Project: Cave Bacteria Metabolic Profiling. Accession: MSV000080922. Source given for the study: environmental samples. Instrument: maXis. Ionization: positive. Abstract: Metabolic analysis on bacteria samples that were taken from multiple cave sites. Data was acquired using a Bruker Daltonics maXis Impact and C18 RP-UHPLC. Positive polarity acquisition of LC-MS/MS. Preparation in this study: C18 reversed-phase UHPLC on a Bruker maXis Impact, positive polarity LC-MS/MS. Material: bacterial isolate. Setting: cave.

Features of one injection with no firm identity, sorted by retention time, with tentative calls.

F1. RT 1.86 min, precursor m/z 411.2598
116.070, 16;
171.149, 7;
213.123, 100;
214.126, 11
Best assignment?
[M+H]+ of C20H34N4O5; probably CC(C)C(N)C(=O)NC(C(=O)N1CCCC1C(=O)N1CCCC1C(=O)O)C(C)C or a near isomer. Likely class: Polypeptides.
Candidates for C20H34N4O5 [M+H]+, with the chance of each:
CC(C)C(N)C(=O)NC(C(=O)N1CCCC1C(=O)N1CCCC1C(=O)O)C(C)C: 78%
something else: 22%
Peak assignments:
116.070 C5H10NO2+
171.149 C9H19N2O+
213.123 C10H17N2O3+

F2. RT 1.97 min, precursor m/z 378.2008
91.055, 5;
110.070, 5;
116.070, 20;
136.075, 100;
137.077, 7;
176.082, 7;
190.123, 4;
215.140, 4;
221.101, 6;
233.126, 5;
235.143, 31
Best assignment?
[M+H]+ of C19H27N3O5; probably Tyr-Val-Pro, CC(C)C(NC(=O)C(N)Cc1ccc(O)cc1)C(=O)N1CCCC1C(=O)O or a near isomer. Likely class: Carboxylic acids and derivatives.
Candidates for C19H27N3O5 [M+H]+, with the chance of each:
Tyr-Val-Pro, CC(C)C(NC(=O)C(N)Cc1ccc(O)cc1)C(=O)N1CCCC1C(=O)O: 76%
something else: 24%
Peak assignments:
91.055 C7H7+
110.070 C5H8N3+
116.070 C5H10NO2+
136.075 C8H10NO+
176.082 C9H10N3O+
190.123 C12H16NO+
215.140 C10H19N2O3+
235.143 C13H19N2O2+

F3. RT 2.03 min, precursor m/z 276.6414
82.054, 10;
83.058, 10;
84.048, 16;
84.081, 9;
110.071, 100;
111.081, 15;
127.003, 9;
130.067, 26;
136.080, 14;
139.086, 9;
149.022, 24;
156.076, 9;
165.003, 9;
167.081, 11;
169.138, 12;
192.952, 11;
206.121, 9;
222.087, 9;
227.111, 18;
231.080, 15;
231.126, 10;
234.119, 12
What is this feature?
No confident match or formula.

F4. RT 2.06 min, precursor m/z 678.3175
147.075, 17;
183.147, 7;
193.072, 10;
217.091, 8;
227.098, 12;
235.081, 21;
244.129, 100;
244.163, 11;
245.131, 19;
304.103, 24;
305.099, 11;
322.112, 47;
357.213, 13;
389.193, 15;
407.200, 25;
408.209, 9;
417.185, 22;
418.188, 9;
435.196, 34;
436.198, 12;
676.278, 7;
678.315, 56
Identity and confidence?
Best ion formula, uncertain: C29H44N9O10+.

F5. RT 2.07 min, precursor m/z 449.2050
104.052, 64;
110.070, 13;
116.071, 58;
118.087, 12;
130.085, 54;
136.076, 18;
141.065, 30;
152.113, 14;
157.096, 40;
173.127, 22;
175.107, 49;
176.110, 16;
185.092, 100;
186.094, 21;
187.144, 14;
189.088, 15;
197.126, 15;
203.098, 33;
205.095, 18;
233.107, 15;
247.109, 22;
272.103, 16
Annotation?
Tentatively CSCCC(NC(=O)C(NC(=O)C(N)C(C)O)C(C)O)C(=O)N1CCCC1C(=O)O or a related isomer (C18H32N4O7S, [M+H]+). Likely class: Carboxylic acids and derivatives.
Candidates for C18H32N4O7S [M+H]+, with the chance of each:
CSCCC(NC(=O)C(NC(=O)C(N)C(C)O)C(C)O)C(=O)N1CCCC1C(=O)O: 55%
something else: 45%
Peak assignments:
104.052 C4H10NS+
110.070 C5H8N3+
116.071 C5H10NO2+
118.087 C5H12NO2+
130.085 C6H12NO2+
136.076 C8H10NO+
141.065 C6H9N2O2+
157.096 C7H13N2O2+
173.127 C8H17N2O2+
175.107 C7H15N2O3+
185.092 C8H13N2O3+
187.144 C9H19N2O2+
189.088 C7H13N2O4+
197.126 C5H17N4O4+
247.109 C10H19N2O3S+

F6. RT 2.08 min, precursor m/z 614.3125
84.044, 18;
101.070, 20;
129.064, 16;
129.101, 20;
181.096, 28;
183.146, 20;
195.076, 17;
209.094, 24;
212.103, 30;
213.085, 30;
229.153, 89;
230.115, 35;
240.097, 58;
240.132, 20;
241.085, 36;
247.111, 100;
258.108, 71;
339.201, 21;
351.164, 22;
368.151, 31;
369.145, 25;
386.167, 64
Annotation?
Likely formula C26H43N7O10 ([M+H]+, ion C26H44N7O10+). Likely class: Polypeptides.
Peak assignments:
84.044 C4H6NO+
101.070 C4H9N2O+
195.076 C9H11N2O3+
209.094 C10H13N2O3+
212.103 C9H14N3O3+
229.153 C11H21N2O3+
240.132 C6H18N5O5+
368.151 C10H22N7O8+
369.145 C15H21N4O7+

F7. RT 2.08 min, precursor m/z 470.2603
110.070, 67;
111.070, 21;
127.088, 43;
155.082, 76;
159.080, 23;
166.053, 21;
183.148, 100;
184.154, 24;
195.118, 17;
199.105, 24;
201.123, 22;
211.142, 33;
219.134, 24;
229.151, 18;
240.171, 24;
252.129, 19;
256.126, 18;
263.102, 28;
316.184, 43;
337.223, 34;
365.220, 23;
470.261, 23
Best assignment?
Best ion formula, uncertain: C21H36N5O7+.
Candidates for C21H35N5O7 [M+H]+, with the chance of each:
CCC(C)C(NC(=O)C1CCCN1C(=O)C1CCCN1C(=O)CN)C(=O)NC(CO)C(=O)O (in silico): 14%
something else: 86%
Peak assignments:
110.070 C5H8N3+
127.088 C6H11N2O+
155.082 C7H11N2O2+
159.080 C11H11O+
183.148 C10H19N2O+
195.118 C15H15+
199.105 C4H15N4O5+
201.123 C9H17N2O3+
211.142 C6H19N4O4+
219.134 C9H19N2O4+
240.171 C12H22N3O2+
252.129 C7H18N5O5+
256.126 C6H18N5O6+
263.102 C13H15N2O4+
365.220 C18H29N4O4+
470.261 C21H36N5O7+ precursor

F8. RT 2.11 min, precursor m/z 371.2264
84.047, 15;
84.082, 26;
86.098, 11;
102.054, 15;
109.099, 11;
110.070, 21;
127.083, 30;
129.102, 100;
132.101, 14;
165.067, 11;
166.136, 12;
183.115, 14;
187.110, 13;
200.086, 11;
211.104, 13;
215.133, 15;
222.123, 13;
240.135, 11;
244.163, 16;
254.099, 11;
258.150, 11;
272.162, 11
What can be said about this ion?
Low-mass fragments fit 102.054 C4H8NO2+, 86.098 C5H12N+, 84.082 C5H10N+.
